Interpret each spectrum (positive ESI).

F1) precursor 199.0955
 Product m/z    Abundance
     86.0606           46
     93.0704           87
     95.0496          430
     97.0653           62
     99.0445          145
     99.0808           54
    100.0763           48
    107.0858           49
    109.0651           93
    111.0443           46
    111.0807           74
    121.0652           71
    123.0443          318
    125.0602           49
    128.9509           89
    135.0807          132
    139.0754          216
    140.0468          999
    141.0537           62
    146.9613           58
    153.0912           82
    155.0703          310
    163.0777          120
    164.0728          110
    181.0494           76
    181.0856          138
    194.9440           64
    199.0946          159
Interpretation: Best ion formula, uncertain: C10H15O4+. This scan alone may not settle the call. tR 0.9 min.
Peaks:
  93.0704 C7H9+
  95.0496 C6H7O+
  97.0653 C6H9O+
  99.0445 C5H7O2+
  99.0808 C6H11O+
  107.0858 C8H11+ (loss of C2H4O4)
  109.0651 C7H9O+ (loss of C3H6O3)
  111.0443 C6H7O2+ (loss of C4H8O2)
  111.0807 C7H11O+ (loss of C3H4O3)
  121.0652 C8H9O+ (loss of C2H6O3)
  123.0443 C7H7O2+ (loss of C3H8O2)
  125.0602 C7H9O2+ (loss of C3H6O2)
  135.0807 C9H11O+ (loss of CH2O2 + H2O)
  139.0754 C8H11O2+ (loss of C2H4O2)
  140.0468 C7H8O3+•
  153.0912 C9H13O2+ (loss of CH2O2)
  155.0703 C8H11O3+ (loss of C2H4O)
  181.0856 C10H13O3+ (loss of H2O)
  199.0946 C10H15O4+ (precursor)

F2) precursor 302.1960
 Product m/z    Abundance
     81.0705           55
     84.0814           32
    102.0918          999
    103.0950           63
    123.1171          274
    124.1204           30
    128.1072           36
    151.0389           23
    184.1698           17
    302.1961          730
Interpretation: Tentatively CC1(C)CC(OC(=O)CCC(=O)O)CC(C)(C)N1CCO (C15H27NO5, [M+H]+). tR 0.9 min.
Structure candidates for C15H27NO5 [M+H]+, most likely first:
  CC1(C)CC(OC(=O)CCC(=O)O)CC(C)(C)N1CCO: 66%
  CC1(C)CC(O)CC(C)(C)N1CCOC(=O)CCC(=O)O: 5%
  CCON1C(C)(C)CC(OC(=O)CCC(=O)O)CC1(C)C: 4%
  CC(O)N1C(C)(C)CC(OC(=O)CCC(=O)O)CC1(C)C: 3%
  not listed: 22%
Peaks:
  81.0705 C6H9+
  102.0918 C5H12NO+
  123.1171 C9H15+
  302.1961 C15H28NO5+ (precursor)

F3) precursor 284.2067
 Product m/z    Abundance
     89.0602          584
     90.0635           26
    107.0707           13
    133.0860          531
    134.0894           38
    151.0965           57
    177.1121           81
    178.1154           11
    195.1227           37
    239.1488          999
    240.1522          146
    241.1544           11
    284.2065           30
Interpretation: Tentatively 3,6,9,12,15-Pentaoxaheptadecan-1-ol, CCOCCOCCOCCOCCOCCO (C12H26O6, [M+NH4]+). Likely class: Organooxygen compounds. tR 0.9 min.
Structure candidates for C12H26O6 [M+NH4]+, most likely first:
  3,6,9,12,15-Pentaoxaheptadecan-1-ol, CCOCCOCCOCCOCCOCCO: 55%
  not listed: 45%
Peaks:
  89.0602 C4H9O2+
  151.0965 C6H15O4+
  239.1488 C10H23O6+ (loss of C2H7N)
  284.2065 C12H30NO6+ (precursor)

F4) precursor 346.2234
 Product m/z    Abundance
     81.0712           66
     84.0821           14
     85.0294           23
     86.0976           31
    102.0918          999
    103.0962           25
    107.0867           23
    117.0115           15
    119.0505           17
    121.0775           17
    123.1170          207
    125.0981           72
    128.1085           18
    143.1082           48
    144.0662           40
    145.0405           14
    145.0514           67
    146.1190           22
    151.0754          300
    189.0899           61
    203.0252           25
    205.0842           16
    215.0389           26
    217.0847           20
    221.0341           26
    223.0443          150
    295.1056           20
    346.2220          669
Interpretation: Best ion formula, uncertain: C17H32NO6+. This scan alone may not settle the call. tR 1.0 min.
Structure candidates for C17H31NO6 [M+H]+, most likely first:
  CC1(C)CC(OC(=O)CCC(=O)OCCO)CC(C)(C)N1CCO (in silico): 9%
  CC1(C)CC(OCCOC(=O)CCC(=O)O)CC(C)(C)N1CCO (in silico): 3%
  not listed: 88%
Peaks:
  102.0918 C5H12NO+
  123.1170 C9H15+
  144.0662 C6H10NO3+
  151.0754 C9H11O2+
  346.2220 C17H32NO6+ (precursor)

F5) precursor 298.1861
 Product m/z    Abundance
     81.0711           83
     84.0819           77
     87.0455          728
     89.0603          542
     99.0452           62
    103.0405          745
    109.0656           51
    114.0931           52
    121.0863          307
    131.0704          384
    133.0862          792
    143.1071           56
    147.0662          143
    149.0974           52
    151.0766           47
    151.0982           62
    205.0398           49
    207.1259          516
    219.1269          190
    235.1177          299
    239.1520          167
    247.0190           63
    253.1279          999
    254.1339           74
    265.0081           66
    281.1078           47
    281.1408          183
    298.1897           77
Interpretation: Best ion formula, uncertain: C12H28NO7+. tR 1.0 min.
Peaks:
  89.0603 C4H9O2+
  109.0656 C7H9O+
  121.0863 C5H13O3+
  131.0704 C6H11O3+
  143.1071 C8H15O2+
  147.0662 C6H11O4+
  207.1259 C12H17NO2+•
  235.1177 C10H19O6+ (loss of C2H9NO)
  253.1279 C10H21O7+ (loss of C2H7N)
  298.1897 C12H28NO7+ (precursor)

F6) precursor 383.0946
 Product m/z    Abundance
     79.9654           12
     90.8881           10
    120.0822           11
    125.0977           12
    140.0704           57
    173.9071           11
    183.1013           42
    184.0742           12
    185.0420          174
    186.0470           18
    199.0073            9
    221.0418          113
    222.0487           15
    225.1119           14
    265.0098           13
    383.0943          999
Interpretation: [M+Na]+ of C15H20O10; probably COc1cc(C(=O)OC2OC(CO)C(O)C(O)C2O)cc(O)c1OC or a near isomer. tR 1.0 min.
Structure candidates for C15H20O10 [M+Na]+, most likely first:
  Benzoic acid + 1O, 2MeO, O-Hex, COc1cc(C(=O)OC2OC(CO)C(O)C(O)C2O)cc(OC)c1O: 11%
  Glucosyringic acid, COc1cc(C(=O)O)cc(OC)c1OC1OC(CO)C(O)C(O)C1O: 10%
  COc1cc(C(=O)OC2OC(CO)C(O)C(O)C2O)cc(O)c1OC: 6%
  not listed: 73%
Peaks:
  183.1013 C10H15O3+
  185.0420 C6H10NaO5+
  221.0418 C9H10NaO5+
  225.1119 C12H17O4+
  383.0943 C15H20NaO10+ (precursor)

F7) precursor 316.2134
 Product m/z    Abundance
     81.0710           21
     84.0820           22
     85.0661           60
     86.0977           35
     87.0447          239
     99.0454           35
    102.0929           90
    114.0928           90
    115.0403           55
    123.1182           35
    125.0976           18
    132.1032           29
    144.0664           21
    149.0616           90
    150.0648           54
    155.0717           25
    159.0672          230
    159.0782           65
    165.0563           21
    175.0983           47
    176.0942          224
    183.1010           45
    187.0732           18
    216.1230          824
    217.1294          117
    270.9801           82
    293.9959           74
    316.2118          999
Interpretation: Best ion formula, uncertain: C16H30NO5+. This scan alone may not settle the call. tR 1.0 min.
Structure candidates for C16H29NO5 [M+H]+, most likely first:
  COC(=O)CCC(=O)OCCN1C(C)(C)CC(O)CC1(C)C: 15%
  C=C(CC(=O)OC)OOCCN1C(C)(C)CC(O)CC1(C)C: 13%
  COC(=O)CCC(=O)OCCN1C(C)(C)CCC(O)C1(C)C: 3%
  not listed: 69%
Peaks:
  87.0447 C4H7O2+
  159.0672 C10H9NO+•
  183.1010 C10H15O3+
  216.1230 C10H18NO4+
  316.2118 C16H30NO5+ (precursor)

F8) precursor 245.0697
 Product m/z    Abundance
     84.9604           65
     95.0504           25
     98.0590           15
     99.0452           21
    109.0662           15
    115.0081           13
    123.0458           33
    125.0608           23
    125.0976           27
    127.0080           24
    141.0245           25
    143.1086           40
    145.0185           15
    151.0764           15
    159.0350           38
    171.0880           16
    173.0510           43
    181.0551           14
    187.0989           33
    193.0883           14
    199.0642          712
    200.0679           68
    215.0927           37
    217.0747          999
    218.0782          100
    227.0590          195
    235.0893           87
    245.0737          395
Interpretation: Reads as metal adduct ion. tR 1.0 min.

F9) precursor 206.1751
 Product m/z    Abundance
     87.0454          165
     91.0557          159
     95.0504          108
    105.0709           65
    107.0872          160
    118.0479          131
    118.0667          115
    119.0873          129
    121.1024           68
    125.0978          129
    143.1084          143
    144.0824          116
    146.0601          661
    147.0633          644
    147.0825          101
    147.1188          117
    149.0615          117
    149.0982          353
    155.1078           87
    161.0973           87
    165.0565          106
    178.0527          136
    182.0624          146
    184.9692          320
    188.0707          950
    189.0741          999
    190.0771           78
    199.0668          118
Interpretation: Best ion formula, uncertain: C10H24NO3+. Much of the strong signal is not assigned to this ion. tR 1.0 min.

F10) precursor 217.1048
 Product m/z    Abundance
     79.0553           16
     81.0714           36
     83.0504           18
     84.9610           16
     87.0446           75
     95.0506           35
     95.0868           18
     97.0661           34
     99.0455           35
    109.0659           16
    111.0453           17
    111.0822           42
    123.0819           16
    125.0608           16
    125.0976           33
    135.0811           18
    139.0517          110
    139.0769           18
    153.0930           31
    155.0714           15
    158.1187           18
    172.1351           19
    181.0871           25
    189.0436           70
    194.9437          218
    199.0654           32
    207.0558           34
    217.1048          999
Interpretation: Reads as inorganic or metal-containing ion. This scan alone may not settle the call. tR 1.0 min.

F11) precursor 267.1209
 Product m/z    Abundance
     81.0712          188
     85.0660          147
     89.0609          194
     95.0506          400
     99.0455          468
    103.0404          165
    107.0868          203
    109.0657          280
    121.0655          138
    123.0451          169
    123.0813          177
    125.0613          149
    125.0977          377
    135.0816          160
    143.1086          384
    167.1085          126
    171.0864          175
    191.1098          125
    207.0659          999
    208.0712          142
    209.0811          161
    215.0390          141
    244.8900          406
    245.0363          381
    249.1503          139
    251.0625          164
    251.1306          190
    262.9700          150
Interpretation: Low-mass fragments fit 123.0813 C8H11O+. Formula: undetermined. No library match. tR 1.0 min.

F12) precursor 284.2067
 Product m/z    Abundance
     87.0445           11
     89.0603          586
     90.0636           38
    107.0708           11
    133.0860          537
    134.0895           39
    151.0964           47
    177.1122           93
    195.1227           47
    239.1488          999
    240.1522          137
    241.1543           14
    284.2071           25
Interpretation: Tentatively 3,6,9,12,15-Pentaoxaheptadecan-1-ol, CCOCCOCCOCCOCCOCCO (C12H26O6, [M+NH4]+). tR 1.0 min.
Structure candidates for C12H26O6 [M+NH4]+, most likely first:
  3,6,9,12,15-Pentaoxaheptadecan-1-ol, CCOCCOCCOCCOCCOCCO: 55%
  not listed: 45%
Peaks:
  89.0603 C4H9O2+
  151.0964 C6H15O4+
  195.1227 C8H19O5+ (loss of C4H11NO)
  239.1488 C10H23O6+ (loss of C2H7N)
  284.2071 C12H30NO6+ (precursor)

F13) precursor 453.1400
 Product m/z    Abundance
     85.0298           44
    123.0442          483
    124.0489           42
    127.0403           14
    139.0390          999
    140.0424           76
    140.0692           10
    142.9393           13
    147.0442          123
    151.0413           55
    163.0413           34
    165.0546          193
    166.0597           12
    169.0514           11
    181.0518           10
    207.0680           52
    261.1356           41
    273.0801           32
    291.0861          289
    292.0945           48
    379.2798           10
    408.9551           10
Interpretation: [M+H]+ of C21H24O11; a weak lead is Catechin 7-O-glucopyranoside, OCC1OC(Oc2cc(O)c3c(c2)OC(c2ccc(O)c(O)c2)C(O)C3)C(O)C(O)C1O or something close to it. Likely class: Flavonoids. tR 1.0 min.
Structure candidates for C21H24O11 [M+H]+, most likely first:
  Catechin 7-O-glucopyranoside, OCC1OC(Oc2cc(O)c3c(c2)OC(c2ccc(O)c(O)c2)C(O)C3)C(O)C(O)C1O: 50%
  Catechin-5-O-glucoside, OCC1OC(Oc2cc(O)cc3c2CC(O)C(c2ccc(O)c(O)c2)O3)C(O)C(O)C1O: 17%
  Catechin 4'-O-glucopyranoside, OCC1OC(Oc2ccc(C3Oc4cc(O)cc(O)c4CC3O)cc2O)C(O)C(O)C1O: 7%
  Catechin 3'-glucoside, OCC1OC(Oc2cc(C3Oc4cc(O)cc(O)c4CC3O)ccc2O)C(O)C(O)C1O: 5%
  not listed: 21%
Peaks:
  123.0442 C7H7O2+
  139.0390 C7H7O3+
  147.0442 C9H7O2+
  165.0546 C9H9O3+
  291.0861 C15H15O6+

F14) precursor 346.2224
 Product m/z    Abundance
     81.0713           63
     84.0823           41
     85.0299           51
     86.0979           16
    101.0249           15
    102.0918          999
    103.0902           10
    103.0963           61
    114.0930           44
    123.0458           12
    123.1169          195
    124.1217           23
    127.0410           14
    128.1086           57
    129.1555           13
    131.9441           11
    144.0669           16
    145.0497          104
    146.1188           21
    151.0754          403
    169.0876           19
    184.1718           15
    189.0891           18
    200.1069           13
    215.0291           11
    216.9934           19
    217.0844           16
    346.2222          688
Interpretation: C17H32NO6+; most likely C17H31NO6 as [M+H]+. No structure assigned. This scan alone may not settle the call. tR 1.1 min.
Structure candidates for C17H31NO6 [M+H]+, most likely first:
  CC1(C)CC(OC(=O)CCC(=O)OCCO)CC(C)(C)N1CCO (in silico): 14%
  CC1(C)CC(OCCOC(=O)CCC(=O)O)CC(C)(C)N1CCO (in silico): 5%
  not listed: 81%
Peaks:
  102.0918 C5H12NO+
  123.1169 C9H15+
  145.0497 C6H9O4+
  151.0754 C9H11O2+
  346.2222 C17H32NO6+ (precursor)

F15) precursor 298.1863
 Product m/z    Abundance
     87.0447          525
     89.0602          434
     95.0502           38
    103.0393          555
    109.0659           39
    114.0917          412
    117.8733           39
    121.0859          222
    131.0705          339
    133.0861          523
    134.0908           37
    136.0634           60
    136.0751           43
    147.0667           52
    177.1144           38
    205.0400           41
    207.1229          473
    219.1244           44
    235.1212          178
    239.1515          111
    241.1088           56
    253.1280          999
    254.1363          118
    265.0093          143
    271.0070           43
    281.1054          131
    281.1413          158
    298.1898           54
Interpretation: Ion formula C12H28NO7+; adduct and structure open. This scan alone may not settle the call. tR 1.1 min.
Peaks:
  87.0447 C4H7O2+
  89.0602 C4H9O2+
  103.0393 C4H7O3+
  121.0859 C5H13O3+
  131.0705 C6H11O3+
  207.1229 C9H19O5+ (loss of C3H9NO2)
  253.1280 C10H21O7+ (loss of C2H7N)
  298.1898 C12H28NO7+ (precursor)

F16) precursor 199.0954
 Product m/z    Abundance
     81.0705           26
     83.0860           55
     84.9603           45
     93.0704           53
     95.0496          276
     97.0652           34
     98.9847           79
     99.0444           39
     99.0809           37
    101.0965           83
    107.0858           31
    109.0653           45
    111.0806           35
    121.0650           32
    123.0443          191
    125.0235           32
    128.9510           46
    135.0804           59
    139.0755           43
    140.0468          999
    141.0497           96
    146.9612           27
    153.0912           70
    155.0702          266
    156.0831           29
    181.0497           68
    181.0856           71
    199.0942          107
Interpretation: Best ion formula, uncertain: C10H15O4+. This scan alone may not settle the call. tR 1.1 min.
Peaks:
  83.0860 C6H11+
  93.0704 C7H9+
  95.0496 C6H7O+
  101.0965 C6H13O+ (loss of C4H2O3)
  109.0653 C7H9O+ (loss of C3H6O3)
  123.0443 C7H7O2+ (loss of C3H8O2)
  135.0804 C9H11O+ (loss of CH2O2 + H2O)
  139.0755 C8H11O2+ (loss of C2H4O2)
  140.0468 C7H8O3+•
  153.0912 C9H13O2+ (loss of CH2O2)
  155.0702 C8H11O3+ (loss of C2H4O)
  181.0856 C10H13O3+ (loss of H2O)

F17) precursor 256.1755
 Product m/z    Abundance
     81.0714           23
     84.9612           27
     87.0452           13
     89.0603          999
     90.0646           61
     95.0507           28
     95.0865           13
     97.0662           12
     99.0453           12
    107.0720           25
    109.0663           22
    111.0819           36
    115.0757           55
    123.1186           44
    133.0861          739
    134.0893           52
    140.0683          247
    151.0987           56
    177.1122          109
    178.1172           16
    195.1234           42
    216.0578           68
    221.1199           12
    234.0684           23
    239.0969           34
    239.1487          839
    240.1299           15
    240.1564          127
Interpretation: [M+NH4]+ of C10H22O6, probably pentaethylene glycol, OCCOCCOCCOCCOCCO. Likely class: Organooxygen compounds. tR 1.1 min.
Structure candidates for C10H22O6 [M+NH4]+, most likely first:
  pentaethylene glycol, OCCOCCOCCOCCOCCO: 81%
  not listed: 19%
Peaks:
  89.0603 C4H9O2+ (piece *CCOCCO)
  115.0757 C6H11O2+
  177.1122 C8H17O4+ (piece *CCOCCOCCOCCO)
  195.1234 C8H19O5+ (piece *OCCOCCOCCOCCO)
  239.1487 C10H23O6+ (loss of NH3)

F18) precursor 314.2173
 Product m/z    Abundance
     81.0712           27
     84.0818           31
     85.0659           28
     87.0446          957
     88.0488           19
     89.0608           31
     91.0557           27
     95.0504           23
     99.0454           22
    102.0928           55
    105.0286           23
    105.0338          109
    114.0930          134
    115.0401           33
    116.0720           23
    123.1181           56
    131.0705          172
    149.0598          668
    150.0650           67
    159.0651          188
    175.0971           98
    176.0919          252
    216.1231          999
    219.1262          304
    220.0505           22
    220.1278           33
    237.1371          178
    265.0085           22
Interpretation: Best ion formula, uncertain: C13H32NO7+. This spectrum alone may not be enough to confirm it. tR 1.1 min.
Peaks:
  87.0446 C4H7O2+
  105.0338 C7H5O+
  131.0705 C6H11O3+
  149.0598 C9H9O2+
  159.0651 C7H11O4+
  216.1231 C10H18NO4+ (loss of C3H14O3)

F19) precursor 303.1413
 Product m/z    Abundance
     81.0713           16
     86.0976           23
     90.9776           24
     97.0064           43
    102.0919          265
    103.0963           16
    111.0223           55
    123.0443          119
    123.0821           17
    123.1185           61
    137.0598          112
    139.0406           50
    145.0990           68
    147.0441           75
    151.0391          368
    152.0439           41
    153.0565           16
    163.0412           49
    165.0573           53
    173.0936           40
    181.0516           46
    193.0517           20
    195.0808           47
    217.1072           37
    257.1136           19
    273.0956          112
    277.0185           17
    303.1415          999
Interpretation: C12H24NaO7+; most likely C12H24O7 as [M+Na]+. No structure assigned. Another ion of the same compound would help confirm this. tR 1.1 min.
Peaks:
  123.0443 C7H7O2+
  137.0598 C8H9O2+
  147.0441 C9H7O2+
  151.0391 C8H7O3+
  217.1072 C10H17O5+ (loss of C2H7NaO2)
  273.0956 C10H18NaO7+ (loss of C2H6)
  303.1415 C12H24NaO7+ (precursor)

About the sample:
Source given for the study: Homo sapiens
Mass spectrometer: Q Exactive
Preparation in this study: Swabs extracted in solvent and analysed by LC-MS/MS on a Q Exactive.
Material: car surface swab
Data set: MS Group 3 through 3
Tags: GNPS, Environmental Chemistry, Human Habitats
